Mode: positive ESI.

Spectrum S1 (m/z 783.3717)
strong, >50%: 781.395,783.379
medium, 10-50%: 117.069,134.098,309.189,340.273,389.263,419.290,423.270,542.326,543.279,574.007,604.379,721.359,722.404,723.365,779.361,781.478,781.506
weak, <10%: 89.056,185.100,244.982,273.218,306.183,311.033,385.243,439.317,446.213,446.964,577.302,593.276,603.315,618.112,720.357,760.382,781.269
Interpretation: Small ions: 117.069 C9H9+. No formula scored well. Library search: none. It comes off at 361 s.

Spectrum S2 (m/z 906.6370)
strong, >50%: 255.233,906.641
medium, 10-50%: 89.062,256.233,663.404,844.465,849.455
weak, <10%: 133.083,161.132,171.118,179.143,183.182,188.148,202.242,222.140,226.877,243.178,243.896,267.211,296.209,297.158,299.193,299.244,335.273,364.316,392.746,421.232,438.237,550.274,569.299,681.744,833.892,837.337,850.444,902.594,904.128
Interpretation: Best ion formula, uncertain: C44H92NO17+. This scan alone may not settle the call. It comes off at 404 s.

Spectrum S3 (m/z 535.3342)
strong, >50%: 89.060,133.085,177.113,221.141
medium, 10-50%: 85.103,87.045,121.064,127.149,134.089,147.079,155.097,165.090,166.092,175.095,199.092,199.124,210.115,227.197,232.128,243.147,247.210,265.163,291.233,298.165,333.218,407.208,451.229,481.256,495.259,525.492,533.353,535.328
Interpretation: Small ions: 127.149 C9H19+, 89.060 C4H9O2+. Possible markers: 89.060 (polyethylene glycol unit). No formula scored well. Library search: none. It comes off at 370 s.

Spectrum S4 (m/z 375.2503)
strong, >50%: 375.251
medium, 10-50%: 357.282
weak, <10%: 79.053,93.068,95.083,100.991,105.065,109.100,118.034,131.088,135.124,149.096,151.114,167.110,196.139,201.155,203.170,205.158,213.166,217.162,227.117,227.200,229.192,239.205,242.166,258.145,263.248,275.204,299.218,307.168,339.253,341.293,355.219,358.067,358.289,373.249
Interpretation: Best ion formula, uncertain: C21H36NaO4+. This ion alone may not settle the call. It comes off at 384 s.

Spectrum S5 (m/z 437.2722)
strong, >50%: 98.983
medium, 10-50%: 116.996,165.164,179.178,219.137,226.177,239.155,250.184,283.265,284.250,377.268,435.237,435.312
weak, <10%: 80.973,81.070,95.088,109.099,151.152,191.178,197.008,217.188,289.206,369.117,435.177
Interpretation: Small ions: 165.164 C12H21+, 81.070 C6H9+. No formula scored well. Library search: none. It comes off at 444 s.

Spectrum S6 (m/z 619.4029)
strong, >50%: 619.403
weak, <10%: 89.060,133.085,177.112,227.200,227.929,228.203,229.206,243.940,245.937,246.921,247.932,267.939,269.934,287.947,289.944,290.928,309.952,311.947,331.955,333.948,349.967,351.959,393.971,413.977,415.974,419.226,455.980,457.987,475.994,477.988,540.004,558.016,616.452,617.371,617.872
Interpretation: Ion formula C30H60NaO11+; adduct and structure open. This scan alone may not settle the call. It comes off at 372 s.

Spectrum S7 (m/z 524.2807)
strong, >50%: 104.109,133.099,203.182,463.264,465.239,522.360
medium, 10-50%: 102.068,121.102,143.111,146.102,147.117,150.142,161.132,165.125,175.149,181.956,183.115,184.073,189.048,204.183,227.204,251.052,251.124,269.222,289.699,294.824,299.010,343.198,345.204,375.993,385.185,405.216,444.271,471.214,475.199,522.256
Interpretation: Small ions: 161.132 C12H17+, 147.117 C11H15+, 121.102 C9H13+. No formula scored well. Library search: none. It comes off at 361 s.

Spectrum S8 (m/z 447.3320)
strong, >50%: 283.261 [C18H35O2+]
medium, 10-50%: 209.095,269.185,284.269,315.825,445.247
weak, <10%: 99.080 [C6H11O+],132.088,146.092,151.145,163.098,183.178,184.875,191.105,227.140,250.264,256.933,283.198,309.277 [C20H37O2+],353.216,402.733,409.344,444.349,445.339
Interpretation: Best ion formula, uncertain: C24H47O7+. This scan alone may not settle the call. It comes off at 448 s.
Ranked candidates for C24H46O7 [M+H]+: CCCCCCCCCCCCCCCC(=O)OCCOCC(O)C1OCC(O)C1O (11%) | 2-[2-[2-(2-hexadecanoyloxyethoxy)ethoxy]ethoxy]acetic acid, CCCCCCCCCCCCCCCC(=O)OCCOCCOCCOCC(=O)O (5%) | CCCCCCC(O)CCCCCCCCCCC(=O)OC(CO)C1OCC(O)C1O (3%) | something else (81%)

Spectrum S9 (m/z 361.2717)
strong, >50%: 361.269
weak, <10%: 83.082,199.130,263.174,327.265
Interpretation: Best ion formula, uncertain: C21H38NaO3+. It comes off at 405 s.

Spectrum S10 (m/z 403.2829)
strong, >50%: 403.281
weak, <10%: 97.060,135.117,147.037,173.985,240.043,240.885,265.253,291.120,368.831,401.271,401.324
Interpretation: Best ion formula, uncertain: C23H40NaO4+. This ion alone may not settle the call. It comes off at 437 s.

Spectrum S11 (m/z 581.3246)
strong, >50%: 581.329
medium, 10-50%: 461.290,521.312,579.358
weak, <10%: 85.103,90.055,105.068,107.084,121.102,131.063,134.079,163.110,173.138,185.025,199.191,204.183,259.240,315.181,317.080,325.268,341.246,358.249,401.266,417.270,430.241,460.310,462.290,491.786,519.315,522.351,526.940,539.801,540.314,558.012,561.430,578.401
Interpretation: Small ions: 90.055 C3H8NO2+. No formula scored well. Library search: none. It comes off at 399 s.

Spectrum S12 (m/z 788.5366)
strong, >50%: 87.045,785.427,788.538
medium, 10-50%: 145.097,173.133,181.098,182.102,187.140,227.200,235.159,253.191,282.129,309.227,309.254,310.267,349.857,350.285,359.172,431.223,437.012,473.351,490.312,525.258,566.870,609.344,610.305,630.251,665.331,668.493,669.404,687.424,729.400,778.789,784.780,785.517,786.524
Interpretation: Ion formula C38H78NO15+; adduct and structure open. This scan alone may not settle the call. It comes off at 400 s.

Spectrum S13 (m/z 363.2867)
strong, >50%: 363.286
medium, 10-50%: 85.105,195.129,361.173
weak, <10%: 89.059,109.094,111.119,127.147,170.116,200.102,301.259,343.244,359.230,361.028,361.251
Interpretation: Ion formula C21H40NaO3+; adduct and structure open. This ion alone may not settle the call. It comes off at 397 s.

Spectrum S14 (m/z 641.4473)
strong, >50%: 227.200 [C14H27O2+]
medium, 10-50%: 228.204,639.381
weak, <10%: 89.059 [C4H9O2+],133.086 [C6H13O3+],177.112 [C8H17O4+],359.282,639.887,641.445 [C32H65O12+ (precursor)]
Interpretation: Likely CCCCCCCCCCCC(=O)OCCOCCOCCOCCOCCOCCOCCOCCOCCOCCO or a close isomer (C32H64O12, [M+H]+). Class: Fatty Acyls. It comes off at 372 s.
Ranked candidates for C32H64O12 [M+H]+: CCCCCCCCCCCC(=O)OCCOCCOCCOCCOCCOCCOCCOCCOCCOCCO (78%) | something else (22%)

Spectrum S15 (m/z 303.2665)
strong, >50%: 81.033 [C5H5O+],303.267 [C21H35O+ (precursor)]
medium, 10-50%: 79.051,81.069 [C6H9+],83.085 [C6H11+],91.055 [C7H7+],95.088,97.102,105.073,107.083,119.085 [C9H11+],121.064,121.096,123.078,135.119,147.114,165.169,285.256 [C21H33+ (loss of H2O)]
weak, <10%: 93.070 [C7H9+],109.069,109.100 [C8H13+],112.123,117.071,131.088,133.099,149.096 [C10H13O+],149.133 [C11H17+],150.102,162.126,173.131,175.145,177.120,195.181,215.179 [C16H23+ (loss of C5H12O)],233.224,286.256
Interpretation: Ion formula C21H35O+; adduct and structure open. This scan alone may not settle the call. It comes off at 437 s.
Ranked candidates for C21H34O [M+H]+: CCCCC=CCC1CC1CC=CC#CC(O)CCCCC (15%) | CCCCC=CCC1CC1CC#CC=CC(O)CCCCC (11%) | CC12CCCC1C1CC=C3C(C)(C)C(O)CCC3(C)C1CC2 (4%) | something else (70%)

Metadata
Source: Homo sapiens
Mass spectrometer: maXis impact HD
Study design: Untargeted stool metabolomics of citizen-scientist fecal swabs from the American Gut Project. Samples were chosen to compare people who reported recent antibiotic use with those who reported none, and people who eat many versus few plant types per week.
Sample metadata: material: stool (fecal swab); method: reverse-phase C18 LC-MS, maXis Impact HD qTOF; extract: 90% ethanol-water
Study: American Gut Phase 1 - Metabolomics
MassIVE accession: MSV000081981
